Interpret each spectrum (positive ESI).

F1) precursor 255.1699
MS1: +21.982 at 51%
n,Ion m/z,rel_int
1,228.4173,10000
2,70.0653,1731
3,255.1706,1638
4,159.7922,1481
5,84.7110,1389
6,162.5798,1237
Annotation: Ion formula C13H23N2O3+; adduct and structure open. This scan alone may not settle the call. Some main peaks are unassigned, so the spectrum may be mixed. Elutes at 35 s. Collision energy 50.

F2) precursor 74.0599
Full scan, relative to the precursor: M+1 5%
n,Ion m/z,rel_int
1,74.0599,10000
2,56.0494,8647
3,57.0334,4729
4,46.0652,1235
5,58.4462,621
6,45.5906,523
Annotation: C3H8NO+; most likely C3H7NO as [M+H]+. No structure assigned. Estimated probability 0.89. Elutes at 38 s. Collision energy 50.
Chance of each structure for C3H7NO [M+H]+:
Aminoacetone, CC(=O)CN 0.39
Propanamide, CCC(N)=O 0.09
2-aminoprop-2-en-1-ol, C=C(N)CO 0.03
something else 0.49
Peak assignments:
46.0652: C2H8N+ (loss of CO)
56.0494: C3H6N+ (loss of H2O)
57.0334: C3H5O+ (loss of NH3)
74.0599: C3H8NO+ precursor

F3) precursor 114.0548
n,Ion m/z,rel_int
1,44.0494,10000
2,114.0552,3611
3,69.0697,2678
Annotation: C5H8NO2+; most likely C5H7NO2 as [M+H]+. No structure assigned. This scan alone may not settle the call. Estimated probability 0.78. The spectrum may be mixed. Elutes at 35 s. Collision energy 50.
Chance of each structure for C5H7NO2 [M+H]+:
Propargylglycine, C#CCC(N)C(=O)O 0.29
Acetic acid, 2-(prop-2-ynylamino)-, C#CCNCC(=O)O 0.05
2,5-Dihydro-1H-pyrrole-2-carboxylic acid, O=C(O)C1C=CCN1 0.05
something else 0.61
Peak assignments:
44.0494: C2H6N+ (loss of C3H2O2)
114.0552: C5H8NO2+ precursor

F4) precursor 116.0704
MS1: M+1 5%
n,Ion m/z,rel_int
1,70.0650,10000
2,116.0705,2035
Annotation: Likely Proline, O=C(O)C1CCCN1 (C5H9NO2, [M+H]+). This scan alone may not settle the call. Estimated probability 0.84. Elutes at 38 s. Collision energy 50.
Chance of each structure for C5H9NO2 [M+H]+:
Proline, O=C(O)C1CCCN1 0.84
something else 0.16
Peak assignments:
70.0650: C4H8N+ pyrrolinium (proline/pyrrolidine immonium)
116.0705: C5H10NO2+ precursor

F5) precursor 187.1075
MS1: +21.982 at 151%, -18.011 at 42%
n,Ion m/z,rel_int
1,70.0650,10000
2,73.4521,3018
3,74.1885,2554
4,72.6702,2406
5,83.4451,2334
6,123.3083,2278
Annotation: Ion formula C8H15N2O3+; adduct and structure open. This scan alone may not settle the call. Some main peaks are unassigned, so the spectrum may be mixed. Elutes at 37 s. Collision energy 50.

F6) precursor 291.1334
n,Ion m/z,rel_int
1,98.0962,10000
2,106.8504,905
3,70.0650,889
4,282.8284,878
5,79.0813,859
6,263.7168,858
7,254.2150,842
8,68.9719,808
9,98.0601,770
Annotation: C15H19N2O4+; most likely C15H18N2O4 as [M+H]+. No structure assigned. This scan alone may not settle the call. Estimated probability 0.72. The spectrum may be mixed. Elutes at 37 s. Collision energy 50.
Peak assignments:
70.0650: C4H8N+
98.0601: C5H8NO+
98.0962: C6H12N+

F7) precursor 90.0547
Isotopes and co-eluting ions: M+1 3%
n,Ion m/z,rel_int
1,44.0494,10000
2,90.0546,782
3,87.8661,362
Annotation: C3H8NO2+; most likely C3H7NO2 as [M+H]+. No structure assigned. This scan alone may not settle the call. Estimated probability 0.71. Elutes at 35 s. Collision energy 50.
Chance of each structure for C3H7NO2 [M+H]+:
Alanine, CC(N)C(=O)O 0.31
something else 0.69
Peak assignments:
44.0494: C2H6N+ (loss of CH2O2)
90.0546: C3H8NO2+ precursor

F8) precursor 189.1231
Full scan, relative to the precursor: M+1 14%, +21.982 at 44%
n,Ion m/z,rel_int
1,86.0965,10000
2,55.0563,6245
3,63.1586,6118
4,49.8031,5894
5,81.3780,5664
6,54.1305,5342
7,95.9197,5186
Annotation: C8H17N2O3+; most likely C8H16N2O3 as [M+H]+. No structure assigned. Some main peaks are unassigned, so the spectrum may be mixed. Elutes at 38 s. Collision energy 50.

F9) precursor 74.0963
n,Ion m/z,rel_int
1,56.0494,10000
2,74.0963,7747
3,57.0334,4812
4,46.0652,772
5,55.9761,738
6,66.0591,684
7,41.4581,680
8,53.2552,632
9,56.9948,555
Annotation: Best ion formula, uncertain: C4H12N+. The spectrum may be mixed. Elutes at 37 s. Collision energy 50.

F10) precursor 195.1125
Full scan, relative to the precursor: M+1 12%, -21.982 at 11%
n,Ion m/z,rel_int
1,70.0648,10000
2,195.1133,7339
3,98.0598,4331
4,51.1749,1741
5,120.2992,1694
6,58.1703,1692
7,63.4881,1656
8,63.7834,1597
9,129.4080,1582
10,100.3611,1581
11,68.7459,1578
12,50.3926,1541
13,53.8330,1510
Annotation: [M+H]+ of C10H14N2O2; a weak lead is O=C1C2CCCN2C(=O)C2CCCN12 or something close to it. Elutes at 36 s. Collision energy 50.

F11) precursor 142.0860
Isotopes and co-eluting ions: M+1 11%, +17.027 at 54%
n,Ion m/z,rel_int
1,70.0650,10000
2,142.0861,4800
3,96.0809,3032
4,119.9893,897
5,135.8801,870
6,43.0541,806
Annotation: C7H12NO2+; most likely C7H11NO2 as [M+H]+. No structure assigned. Estimated probability 0.90. Elutes at 36 s. Collision energy 50.
Chance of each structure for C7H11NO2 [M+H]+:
2-hydroxy-1-pyrrolidin-2-ylprop-2-en-1-one, C=C(O)C(=O)C1CCCN1 0.10
1-pyrrolidin-2-ylpropane-1,2-dione, CC(=O)C(=O)C1CCCN1 0.04
ethenyl (2S)-pyrrolidine-2-carboxylate, C=COC(=O)C1CCCN1 0.03
something else 0.83
Peak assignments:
43.0541: C3H7+ (loss of C4H5NO2)
70.0650: C4H8N+ (loss of C3H4O2)
96.0809: C6H10N+ (loss of CH2O2)
142.0861: C7H12NO2+ precursor

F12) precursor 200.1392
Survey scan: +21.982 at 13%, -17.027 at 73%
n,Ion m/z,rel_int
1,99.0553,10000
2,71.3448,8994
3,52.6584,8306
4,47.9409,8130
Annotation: Ion formula C9H18N3O2+; adduct and structure open. This scan alone may not settle the call. Some main peaks are unassigned, so the spectrum may be mixed. Elutes at 37 s. Collision energy 50.

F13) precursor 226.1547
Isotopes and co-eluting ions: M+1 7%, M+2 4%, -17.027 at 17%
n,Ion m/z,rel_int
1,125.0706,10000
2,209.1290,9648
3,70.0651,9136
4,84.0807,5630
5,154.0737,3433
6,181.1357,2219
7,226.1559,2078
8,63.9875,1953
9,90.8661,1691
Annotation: C11H20N3O2+; most likely C11H19N3O2 as [M+H]+. No structure assigned. Class: Carboxylic acids and derivatives. Estimated probability 0.82. Elutes at 36 s. Collision energy 50.
Chance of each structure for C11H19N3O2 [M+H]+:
NCCCCC1NC(=O)C2CCCN2C1=O 0.30
something else 0.70
Peak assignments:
70.0651: C4H8N+
84.0807: C5H10N+
125.0706: C6H9N2O+
154.0737: C7H10N2O2+•
209.1290: C11H17N2O2+ (loss of NH3)
226.1559: C11H20N3O2+ precursor

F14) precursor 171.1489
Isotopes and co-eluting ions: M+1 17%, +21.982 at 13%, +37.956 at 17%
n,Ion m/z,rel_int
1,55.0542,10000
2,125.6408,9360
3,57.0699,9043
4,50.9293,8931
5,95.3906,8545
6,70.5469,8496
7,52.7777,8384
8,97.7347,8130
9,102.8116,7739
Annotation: C9H19N2O+; most likely C9H18N2O as [M+H]+. No structure assigned. Some main peaks are unassigned, so the spectrum may be mixed. Elutes at 35 s. Collision energy 50.

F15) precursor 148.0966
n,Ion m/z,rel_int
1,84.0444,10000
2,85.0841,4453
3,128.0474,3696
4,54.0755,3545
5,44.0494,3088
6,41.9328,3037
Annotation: Ion formula C6H14NO3+; adduct and structure open. Some main peaks are unassigned, so the spectrum may be mixed. The spectrum may be mixed. Elutes at 37 s. Collision energy 50.

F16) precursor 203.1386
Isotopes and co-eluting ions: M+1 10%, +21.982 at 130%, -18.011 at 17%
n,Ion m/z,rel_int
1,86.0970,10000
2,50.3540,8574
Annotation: C9H19N2O3+; most likely C9H18N2O3 as [M+H]+. No structure assigned. This scan alone may not settle the call. Estimated probability 0.92. Elutes at 36 s. Collision energy 50.
Chance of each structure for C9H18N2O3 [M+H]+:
Ala-Leu, CC(C)CC(NC(=O)C(C)N)C(=O)O 0.48
Ala-Ile, CCC(C)C(NC(=O)C(C)N)C(=O)O 0.09
something else 0.43
Peak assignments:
86.0970: C5H12N+

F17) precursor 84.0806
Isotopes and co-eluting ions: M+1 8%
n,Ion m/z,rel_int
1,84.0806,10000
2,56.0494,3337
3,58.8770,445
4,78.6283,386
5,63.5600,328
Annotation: C5H10N+; most likely C5H9N as [M+H]+. No structure assigned. This scan alone may not settle the call. Estimated probability 0.78. Elutes at 35 s. Collision energy 50.
Chance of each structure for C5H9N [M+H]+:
2-Methylbutyronitrile, CCC(C)C#N 0.29
something else 0.71
Peak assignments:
56.0494: C3H6N+ (loss of C2H4)
84.0806: C5H10N+ precursor

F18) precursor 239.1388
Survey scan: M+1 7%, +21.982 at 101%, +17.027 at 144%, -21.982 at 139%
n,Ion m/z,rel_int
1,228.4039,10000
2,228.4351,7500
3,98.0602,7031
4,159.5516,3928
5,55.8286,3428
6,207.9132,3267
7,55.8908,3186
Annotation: Best ion formula, uncertain: C12H19N2O3+. Some main peaks are unassigned, so the spectrum may be mixed. Elutes at 38 s. Collision energy 50.

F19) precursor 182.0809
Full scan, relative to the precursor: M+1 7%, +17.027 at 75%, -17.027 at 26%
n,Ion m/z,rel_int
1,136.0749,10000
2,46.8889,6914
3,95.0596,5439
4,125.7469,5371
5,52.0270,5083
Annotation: C9H12NO3+; most likely C9H11NO3 as [M+H]+. No structure assigned. Some main peaks are unassigned, so the spectrum may be mixed. Elutes at 36 s. Collision energy 50.

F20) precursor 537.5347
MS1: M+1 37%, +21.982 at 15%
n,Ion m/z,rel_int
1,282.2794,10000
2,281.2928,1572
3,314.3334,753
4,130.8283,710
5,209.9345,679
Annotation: C34H69N2O2+; most likely C34H68N2O2 as [M+H]+. No structure assigned. Estimated probability 0.72. Elutes at 37 s. Collision energy 50.
Chance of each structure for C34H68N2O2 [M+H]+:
N-[2-(hexadecanoylamino)ethyl]hexadecanamide, CCCCCCCCCCCCCCCC(=O)NCCNC(=O)CCCCCCCCCCCCCCC 0.47
2-hexyl-N-[2-(2-hexyldecanoylamino)ethyl]decanamide, CCCCCCCCC(CCCCCC)C(=O)NCCNC(=O)C(CCCCCC)CCCCCCCC 0.07
something else 0.46
Peak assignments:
282.2794: C18H36NO+

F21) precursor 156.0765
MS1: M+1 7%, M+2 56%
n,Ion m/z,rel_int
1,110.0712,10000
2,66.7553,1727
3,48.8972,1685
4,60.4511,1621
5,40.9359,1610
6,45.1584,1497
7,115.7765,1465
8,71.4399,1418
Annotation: C6H10N3O2+; most likely C6H9N3O2 as [M+H]+. No structure assigned. Some main peaks are unassigned, so the spectrum may be mixed. Elutes at 38 s. Collision energy 50.

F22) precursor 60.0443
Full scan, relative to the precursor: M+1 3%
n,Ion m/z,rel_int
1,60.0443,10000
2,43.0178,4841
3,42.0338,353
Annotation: Ion formula C2H6NO+; adduct and structure open. Estimated probability 1.00. Elutes at 36 s. Collision energy 50.
Peak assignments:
42.0338: C2H4N+ (loss of H2O)
43.0178: C2H3O+ (loss of NH3)
60.0443: C2H6NO+ precursor

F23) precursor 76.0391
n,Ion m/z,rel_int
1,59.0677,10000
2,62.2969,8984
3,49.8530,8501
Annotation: Best ion formula, uncertain: C2H6NO2+. This scan alone may not settle the call. Some main peaks are unassigned, so the spectrum may be mixed. Elutes at 38 s. Collision energy 50.

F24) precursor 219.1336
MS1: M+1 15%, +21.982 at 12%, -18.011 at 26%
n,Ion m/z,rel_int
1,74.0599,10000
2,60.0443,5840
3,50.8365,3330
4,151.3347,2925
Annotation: C9H19N2O4+; most likely C9H18N2O4 as [M+H]+. No structure assigned. This scan alone may not settle the call. Estimated probability 0.85. Elutes at 36 s. Collision energy 50.
Chance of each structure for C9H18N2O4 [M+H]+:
Serylleucine, CC(C)CC(NC(=O)C(N)CO)C(=O)O 0.30
something else 0.70
Peak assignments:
60.0443: C2H6NO+
74.0599: C3H8NO+

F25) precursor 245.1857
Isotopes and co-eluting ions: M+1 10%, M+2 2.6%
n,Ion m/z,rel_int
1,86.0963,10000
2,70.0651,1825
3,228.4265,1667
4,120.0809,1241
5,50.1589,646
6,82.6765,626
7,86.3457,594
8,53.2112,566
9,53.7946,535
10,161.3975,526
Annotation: [M+H]+ of C12H24N2O3; a weak lead is H-Leu-Ile-OH, CCC(C)C(NC(=O)C(N)CC(C)C)C(=O)O or something close to it. Class: Carboxylic acids and derivatives. Estimated probability 0.57. Elutes at 37 s. Collision energy 50.
Peak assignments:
70.0651: C4H8N+
86.0963: C5H12N+
120.0809: C8H10N+

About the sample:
Sample origin: Escherichia coli
MS platform: Thermo Orbitrap Exploris 240
Sample metadata: time: 0 h; dose: 4x MIC; strain: clinical isolate; material: culture supernatant
Title: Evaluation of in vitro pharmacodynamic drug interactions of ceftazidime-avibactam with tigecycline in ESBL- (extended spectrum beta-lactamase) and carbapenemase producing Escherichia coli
